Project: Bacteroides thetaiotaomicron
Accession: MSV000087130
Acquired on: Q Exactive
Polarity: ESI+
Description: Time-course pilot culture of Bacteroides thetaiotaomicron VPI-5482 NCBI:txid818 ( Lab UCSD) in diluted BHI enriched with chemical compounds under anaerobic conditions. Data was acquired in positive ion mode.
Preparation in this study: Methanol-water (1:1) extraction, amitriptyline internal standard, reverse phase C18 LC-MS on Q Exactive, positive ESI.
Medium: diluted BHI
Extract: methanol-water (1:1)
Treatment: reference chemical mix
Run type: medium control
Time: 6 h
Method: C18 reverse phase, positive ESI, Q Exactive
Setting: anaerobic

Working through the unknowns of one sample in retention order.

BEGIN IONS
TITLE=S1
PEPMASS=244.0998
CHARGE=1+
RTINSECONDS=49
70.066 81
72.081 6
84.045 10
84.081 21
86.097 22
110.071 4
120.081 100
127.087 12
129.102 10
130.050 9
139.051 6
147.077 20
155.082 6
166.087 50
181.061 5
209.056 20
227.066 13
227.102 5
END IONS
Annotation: Formula candidates: C11H18NO3S+ (56% of fragment height). Small ions: 166.087 C9H12NO2+, 120.081 C8H10N+, 86.097 C5H12N+, 84.081 C5H10N+, 70.066 C4H8N+.

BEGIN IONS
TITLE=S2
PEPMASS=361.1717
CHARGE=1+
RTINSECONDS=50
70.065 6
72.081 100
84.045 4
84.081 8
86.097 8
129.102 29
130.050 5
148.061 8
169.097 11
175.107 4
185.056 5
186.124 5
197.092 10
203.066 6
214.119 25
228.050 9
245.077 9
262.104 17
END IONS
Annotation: Tentatively Val-Asn-Glu, CC(C)C(N)C(=O)NC(CC(N)=O)C(=O)NC(CCC(=O)O)C(=O)O or a related isomer (C14H24N4O7, [M+H]+). Estimated probability 0.61.
Chance of each structure for C14H24N4O7 [M+H]+: Val-Asn-Glu, CC(C)C(N)C(=O)NC(CC(N)=O)C(=O)NC(CCC(=O)O)C(=O)O 0.61; something else 0.39

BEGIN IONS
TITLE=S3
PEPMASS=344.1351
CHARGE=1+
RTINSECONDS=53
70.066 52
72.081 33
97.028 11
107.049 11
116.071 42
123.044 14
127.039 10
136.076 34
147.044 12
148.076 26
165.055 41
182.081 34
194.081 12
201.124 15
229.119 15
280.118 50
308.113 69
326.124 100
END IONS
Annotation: Tentatively N-Fructosyl tyrosine, O=C(O)C(Cc1ccc(O)cc1)NCC1(O)OC(CO)C(O)C1O or a related isomer (C15H21NO8, [M+H]+). Likely class: Carboxylic acids and derivatives. Estimated probability 0.68.
Chance of each structure for C15H21NO8 [M+H]+: N-Fructosyl tyrosine, O=C(O)C(Cc1ccc(O)cc1)NCC1(O)OC(CO)C(O)C1O 0.13; N-(1-deoxy-fructopyranos-1-yl)-tyrosine betaine, O=C(O)C(Cc1ccc(O)cc1)NCC1(O)OCC(O)C(O)C1O 0.06; O=C(O)C(Cc1ccc(O)cc1)NC1(CO)OC(CO)C(O)C1O 0.05; O=C(O)C(Cc1ccc(O)cc1)NCC(=O)C(O)C(O)C(O)CO 0.03; something else 0.73

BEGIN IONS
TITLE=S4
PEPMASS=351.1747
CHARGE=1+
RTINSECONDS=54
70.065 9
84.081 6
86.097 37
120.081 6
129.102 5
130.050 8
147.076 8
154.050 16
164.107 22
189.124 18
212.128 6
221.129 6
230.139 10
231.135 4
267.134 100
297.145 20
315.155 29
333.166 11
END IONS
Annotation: Tentative composition C13H24N6NaO4+. This ion alone may not settle the call. Estimated probability 0.52.

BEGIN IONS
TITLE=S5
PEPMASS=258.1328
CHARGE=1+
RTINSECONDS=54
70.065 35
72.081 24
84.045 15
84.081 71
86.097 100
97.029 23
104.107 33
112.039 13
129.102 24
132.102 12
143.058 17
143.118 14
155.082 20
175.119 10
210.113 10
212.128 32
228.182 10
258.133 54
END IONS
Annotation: Mass differences fit CH2O2 to 212.128. Small ions: 129.102 C6H13N2O+, 104.107 C5H14NO+, 86.097 C5H12N+, 84.081 C5H10N+, 70.065 C4H8N+.

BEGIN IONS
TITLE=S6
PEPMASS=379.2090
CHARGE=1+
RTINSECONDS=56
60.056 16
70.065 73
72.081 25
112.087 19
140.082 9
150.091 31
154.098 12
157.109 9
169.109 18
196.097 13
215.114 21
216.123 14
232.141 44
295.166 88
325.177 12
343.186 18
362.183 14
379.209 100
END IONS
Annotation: Likely Arg-Gly-Phe, NC(N)=NCCCC(N)C(=O)NCC(=O)NC(Cc1ccccc1)C(=O)O or a close isomer (C17H26N6O4, [M+H]+). Likely class: Polypeptides. Estimated probability 0.72.
Chance of each structure for C17H26N6O4 [M+H]+: Arg-Gly-Phe, NC(N)=NCCCC(N)C(=O)NCC(=O)NC(Cc1ccccc1)C(=O)O 0.72; something else 0.28

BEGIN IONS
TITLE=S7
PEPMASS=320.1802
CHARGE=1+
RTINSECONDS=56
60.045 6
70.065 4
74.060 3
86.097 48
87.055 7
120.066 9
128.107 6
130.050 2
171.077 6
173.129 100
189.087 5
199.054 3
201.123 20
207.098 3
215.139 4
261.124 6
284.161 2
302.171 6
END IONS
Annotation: Small ions: 173.129 C8H17N2O2+, 120.066 C4H10NO3+, 87.055 C3H7N2O+, 86.097 C5H12N+, 60.045 C2H6NO+.

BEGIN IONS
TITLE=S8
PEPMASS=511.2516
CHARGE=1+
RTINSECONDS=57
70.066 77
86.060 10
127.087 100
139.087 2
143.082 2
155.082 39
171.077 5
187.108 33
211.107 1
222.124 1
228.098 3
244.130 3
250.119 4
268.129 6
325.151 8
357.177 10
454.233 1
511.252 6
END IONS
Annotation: Tentatively CC(NC(=O)C1CCCN1C(=O)CNC(=O)C1CC(O)CN1C(=O)C1CCCN1C(=O)CN)C(=O)O or a related isomer (C22H34N6O8, [M+H]+). Estimated probability 0.65.
Chance of each structure for C22H34N6O8 [M+H]+: CC(NC(=O)C1CCCN1C(=O)CNC(=O)C1CC(O)CN1C(=O)C1CCCN1C(=O)CN)C(=O)O 0.65; something else 0.35

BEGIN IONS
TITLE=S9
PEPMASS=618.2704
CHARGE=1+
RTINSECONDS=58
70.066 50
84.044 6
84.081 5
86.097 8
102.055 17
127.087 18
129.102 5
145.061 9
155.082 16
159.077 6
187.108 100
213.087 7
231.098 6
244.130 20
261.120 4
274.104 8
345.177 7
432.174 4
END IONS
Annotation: Main product ions: 244.130 C10H18N3O4+, 187.108 C8H15N2O3+, 127.087 C6H11N2O+, 70.066 C4H8N+. Tentative composition C24H40N7O12+. Estimated probability 0.61.

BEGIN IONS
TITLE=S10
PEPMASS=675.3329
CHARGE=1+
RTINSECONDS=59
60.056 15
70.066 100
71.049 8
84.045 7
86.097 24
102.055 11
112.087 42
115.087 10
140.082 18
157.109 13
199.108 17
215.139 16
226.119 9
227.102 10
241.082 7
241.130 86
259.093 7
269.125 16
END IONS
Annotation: Tentatively CC(C)CC(NC(=O)C(CCC(=O)O)NC(=O)C(N)CCCN=C(N)N)C(=O)NC(CCC(=O)O)C(=O)NC(CCC(=O)O)C(=O)O or a related isomer (C27H46N8O12, [M+H]+). Likely class: Polypeptides. Estimated probability 0.50.

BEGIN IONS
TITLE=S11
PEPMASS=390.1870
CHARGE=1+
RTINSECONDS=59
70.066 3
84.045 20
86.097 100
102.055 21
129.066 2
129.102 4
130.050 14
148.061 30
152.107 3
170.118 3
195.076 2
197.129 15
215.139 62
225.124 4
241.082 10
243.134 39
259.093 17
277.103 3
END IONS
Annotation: Peaks explained: 243.134 C11H19N2O4+, 215.139 C10H19N2O3+, 148.061 C5H10NO4+, 102.055 C4H8NO2+, 86.097 C5H12N+, 84.045 C4H6NO+. Tentatively Leu-Glu-Glu, CC(C)CC(N)C(=O)NC(CCC(=O)O)C(=O)NC(CCC(=O)O)C(=O)O or a related isomer (C16H27N3O8, [M+H]+). Likely class: Polypeptides. Estimated probability 0.52.
Chance of each structure for C16H27N3O8 [M+H]+: Leu-Glu-Glu, CC(C)CC(N)C(=O)NC(CCC(=O)O)C(=O)NC(CCC(=O)O)C(=O)O 0.40; Ile-Glu-Glu, CCC(C)C(N)C(=O)NC(CCC(=O)O)C(=O)NC(CCC(=O)O)C(=O)O 0.06; something else 0.54

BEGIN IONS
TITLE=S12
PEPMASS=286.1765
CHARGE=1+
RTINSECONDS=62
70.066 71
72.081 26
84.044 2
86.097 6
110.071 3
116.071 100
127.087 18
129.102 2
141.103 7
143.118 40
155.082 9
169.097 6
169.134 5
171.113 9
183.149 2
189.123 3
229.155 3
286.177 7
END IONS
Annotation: Tentatively Ala-Val-Pro, CC(N)C(=O)NC(C(=O)N1CCCC1C(=O)O)C(C)C or a related isomer (C13H23N3O4, [M+H]+). Likely class: Carboxylic acids and derivatives. Estimated probability 0.50.
Chance of each structure for C13H23N3O4 [M+H]+: Ala-Val-Pro, CC(N)C(=O)NC(C(=O)N1CCCC1C(=O)O)C(C)C 0.50; Val-Ala-Pro, CC(NC(=O)C(N)C(C)C)C(=O)N1CCCC1C(=O)O 0.04; CC(C)CC(N)C(=O)NCC(=O)N1CCCC1C(=O)O 0.04; something else 0.42

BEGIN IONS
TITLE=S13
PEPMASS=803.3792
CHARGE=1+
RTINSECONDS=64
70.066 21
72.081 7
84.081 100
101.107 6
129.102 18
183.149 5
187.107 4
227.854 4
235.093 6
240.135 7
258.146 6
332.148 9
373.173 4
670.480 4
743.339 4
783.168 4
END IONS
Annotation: Assigned ions: 332.148 C14H18N7O3+, 240.135 C11H18N3O3+, 129.102 C6H13N2O+, 84.081 C5H10N+, 72.081 C4H10N+, 70.066 C4H8N+. Likely formula C33H54N8O15 ([M+H]+, ion C33H55N8O15+). Estimated probability 0.83.
Chance of each structure for C33H54N8O15 [M+H]+: CC(C)C(NC(=O)C(CC(=O)O)NC(=O)C(CCC(=O)O)NC(=O)C(N)CCCCN)C(=O)N1CCCC1C(=O)NC(CO)C(=O)NC(CCC(=O)O)C(=O)O (in silico) 0.20; something else 0.80

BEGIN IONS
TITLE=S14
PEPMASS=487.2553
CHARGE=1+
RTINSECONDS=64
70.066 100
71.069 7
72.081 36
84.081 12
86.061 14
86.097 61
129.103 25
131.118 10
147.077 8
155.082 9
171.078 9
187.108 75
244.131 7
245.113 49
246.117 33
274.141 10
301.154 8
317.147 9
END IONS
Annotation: Tentative composition C25H35N4O6+. This spectrum alone may not be enough to confirm it. Estimated probability 0.50.

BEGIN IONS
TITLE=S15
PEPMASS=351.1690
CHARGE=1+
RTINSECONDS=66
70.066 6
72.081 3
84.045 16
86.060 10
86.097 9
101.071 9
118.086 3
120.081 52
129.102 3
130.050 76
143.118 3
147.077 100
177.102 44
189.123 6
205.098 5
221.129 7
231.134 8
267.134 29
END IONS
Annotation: Small ions: 147.077 C5H11N2O3+, 130.050 C5H8NO3+, 120.081 C8H10N+, 86.060 C4H8NO+, 84.045 C4H6NO+.

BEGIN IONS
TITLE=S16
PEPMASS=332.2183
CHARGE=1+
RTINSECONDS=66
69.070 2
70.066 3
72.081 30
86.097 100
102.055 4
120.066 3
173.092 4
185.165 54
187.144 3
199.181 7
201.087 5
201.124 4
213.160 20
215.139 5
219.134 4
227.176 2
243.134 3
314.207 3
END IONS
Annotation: Likely formula C15H29N3O5 ([M+H]+, ion C15H30N3O5+). Likely class: Polypeptides. Estimated probability 0.98.
Chance of each structure for C15H29N3O5 [M+H]+: Ile-Ile-Ser, CCC(C)C(N)C(=O)NC(C(=O)NC(CO)C(=O)O)C(C)CC 0.09; Ile-Leu-Ser, CCC(C)C(N)C(=O)NC(CC(C)C)C(=O)NC(CO)C(=O)O 0.08; Leu-Ile-Ser, CCC(C)C(NC(=O)C(N)CC(C)C)C(=O)NC(CO)C(=O)O 0.07; Leu-Leu-Ser, CC(C)CC(N)C(=O)NC(CC(C)C)C(=O)NC(CO)C(=O)O 0.05; something else 0.71

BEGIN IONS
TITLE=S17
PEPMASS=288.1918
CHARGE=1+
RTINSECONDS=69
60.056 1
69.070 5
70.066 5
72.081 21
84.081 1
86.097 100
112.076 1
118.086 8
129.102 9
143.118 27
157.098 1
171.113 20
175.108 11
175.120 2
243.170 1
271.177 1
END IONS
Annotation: Tentatively Ile-Gly-Val, CCC(C)C(N)C(=O)NCC(=O)NC(C(=O)O)C(C)C or a related isomer (C13H25N3O4, [M+H]+). Likely class: Polypeptides. Estimated probability 0.57.
Chance of each structure for C13H25N3O4 [M+H]+: Ile-Gly-Val, CCC(C)C(N)C(=O)NCC(=O)NC(C(=O)O)C(C)C 0.57; Leu-Gly-Val, CC(C)CC(N)C(=O)NCC(=O)NC(C(=O)O)C(C)C 0.06; something else 0.37

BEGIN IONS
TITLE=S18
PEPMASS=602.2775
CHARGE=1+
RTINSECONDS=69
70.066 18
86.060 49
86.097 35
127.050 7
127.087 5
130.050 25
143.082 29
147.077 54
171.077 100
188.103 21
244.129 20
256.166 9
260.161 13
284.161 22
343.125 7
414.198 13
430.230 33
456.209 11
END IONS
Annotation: Formula candidates: C23H44N3O15+ (97% of fragment height). Small ions: 171.077 C7H11N2O3+, 147.077 C5H11N2O3+, 143.082 C6H11N2O2+, 86.097 C5H12N+, 86.060 C4H8NO+.

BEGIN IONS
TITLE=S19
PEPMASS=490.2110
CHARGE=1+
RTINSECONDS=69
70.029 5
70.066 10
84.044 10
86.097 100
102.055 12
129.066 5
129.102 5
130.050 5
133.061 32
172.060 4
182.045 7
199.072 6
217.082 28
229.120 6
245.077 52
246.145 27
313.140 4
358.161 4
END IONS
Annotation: Probably not a sample metabolite as such: magnesium adduct ion, MgC18H34N4O10+. Estimated probability 0.54.

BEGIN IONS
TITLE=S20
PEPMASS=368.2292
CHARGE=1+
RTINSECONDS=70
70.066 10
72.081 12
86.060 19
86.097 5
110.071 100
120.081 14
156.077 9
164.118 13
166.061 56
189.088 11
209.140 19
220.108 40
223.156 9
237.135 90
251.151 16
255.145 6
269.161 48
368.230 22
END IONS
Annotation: Tentatively CC(C)CC(NC(=O)C(Cc1cnc[nH]1)NC(=O)C(N)C(C)C)C(=O)O or a related isomer (C17H29N5O4, [M+H]+). Likely class: Polypeptides. Estimated probability 0.52.
Chance of each structure for C17H29N5O4 [M+H]+: CCC(C)C(NC(=O)C(Cc1cnc[nH]1)NC(=O)C(N)C(C)C)C(=O)O 0.12; CC(C)CC(NC(=O)C(Cc1cnc[nH]1)NC(=O)C(N)C(C)C)C(=O)O 0.12; something else 0.76

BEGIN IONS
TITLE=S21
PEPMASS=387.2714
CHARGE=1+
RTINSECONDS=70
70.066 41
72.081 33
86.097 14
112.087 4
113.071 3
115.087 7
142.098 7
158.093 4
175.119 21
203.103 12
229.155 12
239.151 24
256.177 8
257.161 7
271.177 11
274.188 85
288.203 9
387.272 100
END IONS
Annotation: Fragments: 274.188 C11H24N5O3+, 239.151 C11H19N4O2+, 175.119 C6H15N4O2+, 86.097 C5H12N+, 72.081 C4H10N+, 70.066 C4H8N+. Likely formula C17H34N6O4 ([M+H]+, ion C17H35N6O4+). Likely class: Polypeptides. Estimated probability 1.00.
Chance of each structure for C17H34N6O4 [M+H]+: Val-Arg-Ile, CCC(C)C(NC(=O)C(CCCN=C(N)N)NC(=O)C(N)C(C)C)C(=O)O 0.11; Val-Arg-Leu, CC(C)CC(NC(=O)C(CCCN=C(N)N)NC(=O)C(N)C(C)C)C(=O)O 0.06; something else 0.83

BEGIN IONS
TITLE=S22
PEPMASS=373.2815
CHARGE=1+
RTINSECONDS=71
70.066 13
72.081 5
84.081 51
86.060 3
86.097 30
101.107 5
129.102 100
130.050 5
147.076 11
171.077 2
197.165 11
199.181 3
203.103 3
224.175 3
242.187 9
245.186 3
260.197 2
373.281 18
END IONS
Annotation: Tentatively Lys-Ile-Leu, CCC(C)C(NC(=O)C(N)CCCCN)C(=O)NC(CC(C)C)C(=O)O or a related isomer (C18H36N4O4, [M+H]+). Likely class: Polypeptides. Estimated probability 0.52.

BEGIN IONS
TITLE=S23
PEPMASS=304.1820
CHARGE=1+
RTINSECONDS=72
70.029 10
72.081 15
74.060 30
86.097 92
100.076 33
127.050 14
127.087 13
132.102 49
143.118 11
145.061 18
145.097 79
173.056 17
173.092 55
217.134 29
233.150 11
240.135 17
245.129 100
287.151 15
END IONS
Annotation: Small ions: 145.097 C6H13N2O2+, 100.076 C5H10NO+, 86.097 C5H12N+, 74.060 C3H8NO+, 72.081 C4H10N+.

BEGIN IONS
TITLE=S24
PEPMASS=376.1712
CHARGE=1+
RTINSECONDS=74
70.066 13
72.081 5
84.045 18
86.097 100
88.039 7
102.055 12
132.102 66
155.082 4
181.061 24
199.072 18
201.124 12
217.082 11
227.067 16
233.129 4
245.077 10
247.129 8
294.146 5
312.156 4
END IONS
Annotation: Tentatively Glu-Asp-Ile, CCC(C)C(NC(=O)C(CC(=O)O)NC(=O)C(N)CCC(=O)O)C(=O)O or a related isomer (C15H25N3O8, [M+H]+). Likely class: Polypeptides. Estimated probability 0.52.
Chance of each structure for C15H25N3O8 [M+H]+: Glu-Asp-Ile, CCC(C)C(NC(=O)C(CC(=O)O)NC(=O)C(N)CCC(=O)O)C(=O)O 0.28; Glu-Asp-Leu, CC(C)CC(NC(=O)C(CC(=O)O)NC(=O)C(N)CCC(=O)O)C(=O)O 0.05; something else 0.67

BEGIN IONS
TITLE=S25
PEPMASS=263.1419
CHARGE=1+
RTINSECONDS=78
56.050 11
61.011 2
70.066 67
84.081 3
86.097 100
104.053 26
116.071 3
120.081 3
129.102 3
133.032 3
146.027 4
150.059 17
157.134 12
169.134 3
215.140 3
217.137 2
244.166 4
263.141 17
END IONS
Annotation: Likely formula C11H22N2O3S ([M+H]+, ion C11H23N2O3S+). Likely class: Carboxylic acids and derivatives. Estimated probability 0.95.
Chance of each structure for C11H22N2O3S [M+H]+: Leu-met, CSCCC(NC(=O)C(N)CC(C)C)C(=O)O 0.17; H-Ile-Met-OH, CCC(C)C(N)C(=O)NC(CCSC)C(=O)O 0.07; something else 0.76
